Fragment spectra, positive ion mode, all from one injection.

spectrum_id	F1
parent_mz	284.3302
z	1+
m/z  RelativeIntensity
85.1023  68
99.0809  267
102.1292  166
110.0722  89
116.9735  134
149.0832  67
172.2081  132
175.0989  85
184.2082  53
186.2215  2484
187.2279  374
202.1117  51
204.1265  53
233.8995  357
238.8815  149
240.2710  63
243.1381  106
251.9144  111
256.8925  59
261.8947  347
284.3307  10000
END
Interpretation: Best ion formula, uncertain: C19H42N+. This scan alone may not settle the call. Confidence 0.81. RT = 10.4 min.
Annotated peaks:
186.2215 = C12H28N+ (C7H14 lost)
284.3307 = precursor

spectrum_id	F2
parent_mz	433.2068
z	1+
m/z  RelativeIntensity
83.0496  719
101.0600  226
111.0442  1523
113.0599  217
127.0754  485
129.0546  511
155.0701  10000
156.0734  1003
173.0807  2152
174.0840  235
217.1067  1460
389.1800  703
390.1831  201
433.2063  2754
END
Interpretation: [M+H]+ of C20H32O10; best candidate, uncertain: 1,4,7,14,17,20-hexaoxacyclohexacosane-8,13,21,26-tetrone, O=C1CCCCC(=O)OCCOCCOC(=O)CCCCC(=O)OCCOCCO1. Class: Carboxylic acids and derivatives. Confidence 0.67. RT = 10.4 min.
Annotated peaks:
83.0496 = C5H7O+
111.0442 = C6H7O2+
127.0754 = C7H11O2+
129.0546 = C6H9O3+
173.0807 = C8H13O4+
217.1067 = C10H17O5+
389.1800 = C18H29O9+ (C2H4O lost)
433.2063 = precursor
Ranked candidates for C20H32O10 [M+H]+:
67% 1,4,7,14,17,20-hexaoxacyclohexacosane-8,13,21,26-tetrone, O=C1CCCCC(=O)OCCOCCOC(=O)CCCCC(=O)OCCOCCO1
33% not listed

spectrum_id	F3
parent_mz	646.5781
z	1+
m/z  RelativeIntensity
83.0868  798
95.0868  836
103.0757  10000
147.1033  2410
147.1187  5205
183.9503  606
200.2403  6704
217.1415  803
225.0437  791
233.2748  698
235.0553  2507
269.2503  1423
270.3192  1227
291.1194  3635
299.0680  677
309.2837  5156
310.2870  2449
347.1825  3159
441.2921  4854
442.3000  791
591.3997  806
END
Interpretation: Best ion formula, uncertain: C41H76NO4+. This scan alone may not settle the call. RT = 10.5 min

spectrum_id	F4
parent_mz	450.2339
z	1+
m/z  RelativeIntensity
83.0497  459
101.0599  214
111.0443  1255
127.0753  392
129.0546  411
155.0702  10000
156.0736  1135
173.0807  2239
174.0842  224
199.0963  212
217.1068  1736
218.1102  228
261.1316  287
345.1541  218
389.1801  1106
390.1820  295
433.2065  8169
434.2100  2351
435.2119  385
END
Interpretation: [M+NH4]+ of C20H32O10, probably 1,4,7,14,17,20-hexaoxacyclohexacosane-8,13,21,26-tetrone, O=C1CCCCC(=O)OCCOCCOC(=O)CCCCC(=O)OCCOCCO1. Confidence 0.74. RT = 10.5 min.
Annotated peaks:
83.0497 = C5H7O+
111.0443 = C6H7O2+
129.0546 = C6H9O3+
173.0807 = C8H13O4+
217.1068 = C10H17O5+
389.1801 = C18H29O9+ (C2H7NO lost)
433.2065 = C20H33O10+ (NH3 lost)
Ranked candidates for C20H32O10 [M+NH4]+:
74% 1,4,7,14,17,20-hexaoxacyclohexacosane-8,13,21,26-tetrone, O=C1CCCCC(=O)OCCOCCOC(=O)CCCCC(=O)OCCOCCO1
26% not listed

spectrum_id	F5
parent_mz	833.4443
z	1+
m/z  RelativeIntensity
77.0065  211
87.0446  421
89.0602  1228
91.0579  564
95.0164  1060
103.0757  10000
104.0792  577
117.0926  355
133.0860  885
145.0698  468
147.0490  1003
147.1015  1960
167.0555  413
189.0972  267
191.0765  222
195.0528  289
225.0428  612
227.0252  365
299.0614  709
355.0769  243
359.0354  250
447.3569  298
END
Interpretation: Fragments with one fitting formula: 103.0757 C5H11O2+, 89.0602 C4H9O2+. RT = 10.5 min

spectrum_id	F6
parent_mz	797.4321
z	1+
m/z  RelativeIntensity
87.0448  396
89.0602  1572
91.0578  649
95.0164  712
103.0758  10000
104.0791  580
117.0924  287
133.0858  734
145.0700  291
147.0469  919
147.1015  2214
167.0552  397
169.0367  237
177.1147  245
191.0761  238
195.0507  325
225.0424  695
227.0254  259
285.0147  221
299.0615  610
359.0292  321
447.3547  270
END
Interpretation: Fragments with one fitting formula: 103.0758 C5H11O2+, 89.0602 C4H9O2+. Often a marker: 89.0602 (polyethylene glycol unit); isomers are possible. RT = 10.5 min

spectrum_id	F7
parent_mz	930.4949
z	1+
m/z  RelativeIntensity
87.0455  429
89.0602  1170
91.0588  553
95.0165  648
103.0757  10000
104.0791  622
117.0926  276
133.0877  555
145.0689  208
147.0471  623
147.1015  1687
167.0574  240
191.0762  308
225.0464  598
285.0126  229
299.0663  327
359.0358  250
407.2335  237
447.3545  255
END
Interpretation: Fragments with one fitting formula: 103.0757 C5H11O2+, 89.0602 C4H9O2+. RT = 10.6 min

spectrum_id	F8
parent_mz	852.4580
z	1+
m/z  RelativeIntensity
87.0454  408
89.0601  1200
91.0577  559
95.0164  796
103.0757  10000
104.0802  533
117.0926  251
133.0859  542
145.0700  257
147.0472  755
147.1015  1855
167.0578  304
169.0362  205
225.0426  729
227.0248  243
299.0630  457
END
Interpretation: Fragments with one fitting formula: 103.0757 C5H11O2+, 89.0601 C4H9O2+. RT = 10.6 min

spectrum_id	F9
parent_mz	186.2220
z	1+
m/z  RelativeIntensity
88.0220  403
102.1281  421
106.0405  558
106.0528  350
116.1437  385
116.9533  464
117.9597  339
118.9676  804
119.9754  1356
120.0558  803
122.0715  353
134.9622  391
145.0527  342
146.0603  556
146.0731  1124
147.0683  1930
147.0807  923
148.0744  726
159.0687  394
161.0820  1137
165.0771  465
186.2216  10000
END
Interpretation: Best ion formula, uncertain: C12H28N+. Possibly formed in the source. RT = 10.6 min

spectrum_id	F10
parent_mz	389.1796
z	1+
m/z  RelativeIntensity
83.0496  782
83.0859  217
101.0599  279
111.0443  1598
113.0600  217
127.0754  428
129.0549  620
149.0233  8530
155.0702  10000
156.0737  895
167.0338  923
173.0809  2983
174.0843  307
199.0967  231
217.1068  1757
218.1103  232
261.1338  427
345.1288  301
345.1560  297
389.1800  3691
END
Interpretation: [M+H]+ of C18H28O9; best candidate, uncertain: 1,4,7,14,17-pentaoxacyclotricosane-8,13,18,23-tetrone, O=C1CCCCC(=O)OCCOC(=O)CCCCC(=O)OCCOCCO1. Confidence 0.65. RT = 10.6 min.
Annotated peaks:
83.0496 = C5H7O+
111.0443 = C6H7O2+
127.0754 = C7H11O2+
129.0549 = C6H9O3+
149.0233 = C8H5O3+
167.0338 = C8H7O4+
173.0809 = C8H13O4+
217.1068 = C10H17O5+
261.1338 = C12H21O6+
389.1800 = precursor
Ranked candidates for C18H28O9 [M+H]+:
65% 1,4,7,14,17-pentaoxacyclotricosane-8,13,18,23-tetrone, O=C1CCCCC(=O)OCCOC(=O)CCCCC(=O)OCCOCCO1
35% not listed

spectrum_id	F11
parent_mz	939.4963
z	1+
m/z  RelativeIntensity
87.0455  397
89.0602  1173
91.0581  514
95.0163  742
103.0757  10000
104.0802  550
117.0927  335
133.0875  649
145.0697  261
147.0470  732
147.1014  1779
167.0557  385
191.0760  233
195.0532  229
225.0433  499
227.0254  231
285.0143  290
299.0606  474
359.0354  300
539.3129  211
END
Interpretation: Fragments with one fitting formula: 103.0757 C5H11O2+, 89.0602 C4H9O2+. RT = 10.6 min

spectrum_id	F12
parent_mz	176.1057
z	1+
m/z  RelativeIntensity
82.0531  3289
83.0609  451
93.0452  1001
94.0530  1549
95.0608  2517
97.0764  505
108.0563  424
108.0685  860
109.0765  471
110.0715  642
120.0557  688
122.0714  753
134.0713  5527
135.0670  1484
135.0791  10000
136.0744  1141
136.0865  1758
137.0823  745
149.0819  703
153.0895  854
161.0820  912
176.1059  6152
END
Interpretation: Fragments with one fitting formula: 136.0865 C7H10N3+, 134.0713 C7H8N3+, 122.0714 C6H8N3+, 120.0557 C6H6N3+. RT = 10.6 min

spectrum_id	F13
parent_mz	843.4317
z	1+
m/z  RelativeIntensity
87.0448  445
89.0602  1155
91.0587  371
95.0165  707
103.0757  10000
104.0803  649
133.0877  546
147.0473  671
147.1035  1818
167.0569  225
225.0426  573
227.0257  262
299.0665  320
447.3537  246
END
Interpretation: Fragments with one fitting formula: 103.0757 C5H11O2+, 89.0602 C4H9O2+. RT = 10.6 min

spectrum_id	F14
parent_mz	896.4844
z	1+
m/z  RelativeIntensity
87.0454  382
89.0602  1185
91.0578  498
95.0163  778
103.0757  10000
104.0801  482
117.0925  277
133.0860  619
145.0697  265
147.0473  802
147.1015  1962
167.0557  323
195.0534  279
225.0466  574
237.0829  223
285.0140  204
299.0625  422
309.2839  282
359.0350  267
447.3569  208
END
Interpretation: Fragments with one fitting formula: 103.0757 C5H11O2+, 89.0602 C4H9O2+. RT = 10.7 min

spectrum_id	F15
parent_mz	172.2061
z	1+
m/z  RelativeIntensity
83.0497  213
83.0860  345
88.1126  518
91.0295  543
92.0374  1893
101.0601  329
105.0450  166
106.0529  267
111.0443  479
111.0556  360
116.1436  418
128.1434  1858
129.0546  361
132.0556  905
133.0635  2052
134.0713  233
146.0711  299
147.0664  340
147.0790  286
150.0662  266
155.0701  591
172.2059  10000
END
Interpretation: Best ion formula, uncertain: C11H26N+. This scan alone may not settle the call. RT = 10.7 min

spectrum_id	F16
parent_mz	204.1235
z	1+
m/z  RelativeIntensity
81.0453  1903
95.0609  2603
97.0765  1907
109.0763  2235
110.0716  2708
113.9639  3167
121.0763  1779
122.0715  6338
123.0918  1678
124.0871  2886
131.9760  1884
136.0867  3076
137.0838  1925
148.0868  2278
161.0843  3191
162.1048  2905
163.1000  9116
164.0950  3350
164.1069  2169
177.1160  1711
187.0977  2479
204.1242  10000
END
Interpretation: Ion formula C10H14N5+; adduct and structure open. RT = 10.7 min

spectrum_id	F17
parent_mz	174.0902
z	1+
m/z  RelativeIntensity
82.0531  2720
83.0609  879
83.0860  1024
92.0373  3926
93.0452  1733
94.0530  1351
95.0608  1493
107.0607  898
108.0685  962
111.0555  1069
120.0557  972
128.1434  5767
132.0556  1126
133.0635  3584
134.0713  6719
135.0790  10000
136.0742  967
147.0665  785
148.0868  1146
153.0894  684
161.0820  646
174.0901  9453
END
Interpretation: Fragments with one fitting formula: 134.0713 C7H8N3+, 132.0556 C7H6N3+, 120.0557 C6H6N3+, 107.0607 C6H7N2+, 83.0860 C6H11+. RT = 10.7 min

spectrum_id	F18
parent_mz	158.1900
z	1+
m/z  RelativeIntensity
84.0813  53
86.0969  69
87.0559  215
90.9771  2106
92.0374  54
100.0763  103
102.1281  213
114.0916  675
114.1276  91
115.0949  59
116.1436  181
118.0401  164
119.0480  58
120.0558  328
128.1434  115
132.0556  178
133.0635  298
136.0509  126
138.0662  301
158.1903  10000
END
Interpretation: Likely inorganic or metal-containing ion. This scan alone may not settle the call. Confidence 0.78. RT = 10.8 min

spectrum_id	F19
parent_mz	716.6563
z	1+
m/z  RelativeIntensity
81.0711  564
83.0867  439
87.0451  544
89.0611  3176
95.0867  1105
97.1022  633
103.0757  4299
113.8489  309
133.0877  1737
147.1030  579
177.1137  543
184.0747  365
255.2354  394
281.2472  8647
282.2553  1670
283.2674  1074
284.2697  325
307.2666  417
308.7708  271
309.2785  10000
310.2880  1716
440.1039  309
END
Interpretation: Fragments with one fitting formula: 97.1022 C7H13+, 87.0451 C4H7O2+. RT = 10.8 min

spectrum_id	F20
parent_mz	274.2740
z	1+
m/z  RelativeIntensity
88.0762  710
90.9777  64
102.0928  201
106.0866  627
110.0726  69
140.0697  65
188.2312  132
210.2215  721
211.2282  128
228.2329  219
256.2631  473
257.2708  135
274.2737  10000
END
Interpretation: Ion formula C16H36NO2+; adduct and structure open. This scan alone may not settle the call. Confidence 0.95. RT = 10.8 min.
Annotated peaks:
88.0762 = C4H10NO+
106.0866 = C4H12NO2+
210.2215 = C14H28N+ (C2H8O2 lost)
228.2329 = C14H30NO+ (C2H6O lost)
256.2631 = C16H34NO+ (H2O lost)
274.2737 = precursor
Ranked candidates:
30% Palmitic acid, CCCCCCCCCCCCCCCC(=O)O as [M+NH4]+
13% Lauryldiethanolamine, CCCCCCCCCCCCN(CCO)CCO as [M+H]+
57% not listed

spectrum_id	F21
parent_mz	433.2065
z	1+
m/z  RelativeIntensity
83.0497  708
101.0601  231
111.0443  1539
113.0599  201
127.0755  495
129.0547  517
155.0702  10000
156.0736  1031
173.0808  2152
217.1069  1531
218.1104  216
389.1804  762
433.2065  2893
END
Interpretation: [M+H]+ of C20H32O10; best candidate, uncertain: 1,4,7,14,17,20-hexaoxacyclohexacosane-8,13,21,26-tetrone, O=C1CCCCC(=O)OCCOCCOC(=O)CCCCC(=O)OCCOCCO1. Class: Carboxylic acids and derivatives. Confidence 0.67. RT = 10.8 min.
Annotated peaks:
83.0497 = C5H7O+
111.0443 = C6H7O2+
127.0755 = C7H11O2+
129.0547 = C6H9O3+
173.0808 = C8H13O4+
217.1069 = C10H17O5+
389.1804 = C18H29O9+ (C2H4O lost)
433.2065 = precursor
Ranked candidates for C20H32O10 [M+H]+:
67% 1,4,7,14,17,20-hexaoxacyclohexacosane-8,13,21,26-tetrone, O=C1CCCCC(=O)OCCOCCOC(=O)CCCCC(=O)OCCOCCO1
33% not listed

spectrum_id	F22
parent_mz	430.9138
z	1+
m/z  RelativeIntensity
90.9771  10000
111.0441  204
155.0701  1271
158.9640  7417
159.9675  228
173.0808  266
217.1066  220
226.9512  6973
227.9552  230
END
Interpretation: Likely salt cluster ion: C6H6O12Na7+. Confidence 0.84. RT = 10.8 min

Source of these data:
Source: Homo sapiens
MS platform: Q Exactive
Study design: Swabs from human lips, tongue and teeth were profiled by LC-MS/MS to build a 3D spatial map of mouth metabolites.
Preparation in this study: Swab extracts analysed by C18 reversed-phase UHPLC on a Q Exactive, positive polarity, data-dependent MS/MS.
Material: mouth swab
Method: C18 RP-UHPLC, Q Exactive, positive mode
Dataset: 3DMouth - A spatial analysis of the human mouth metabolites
Keywords: Human, Swab, Mouth, Teeth
